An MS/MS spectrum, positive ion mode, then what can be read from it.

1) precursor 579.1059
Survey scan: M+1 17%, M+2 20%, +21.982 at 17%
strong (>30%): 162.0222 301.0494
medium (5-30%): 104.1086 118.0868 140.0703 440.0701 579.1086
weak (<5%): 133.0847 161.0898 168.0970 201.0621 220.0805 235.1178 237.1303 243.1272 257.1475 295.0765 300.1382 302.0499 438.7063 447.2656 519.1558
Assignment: Small ions: 118.0868 C5H12NO2+, 104.1086 C5H14NO+. Ranked ion formulas (unconfirmed): C17H28N2O18P+ (score 0.12, explains 73%). Elutes at 4.2 min.

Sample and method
Sample origin: Haliotis discus hannai
Instrument: ABI Sciex 5600 TripleTOF
Treatment: 31 °C acute heat for 3 hours
Method: positive ion mode, HILIC
Acclimation: 30 °C for 62 days
Material: hepatopancreas
Sample metadata: heat exposure: group H exposure to 31°C for 3hours; chromatography: HILIC; Acquity UPLC BEH Amide (100 x 2.1mm, 1.7µm)
Project: Metabolomics Adaptation of Juvenile Pacific Abalone Haliotis discus hannai to Heat Stress
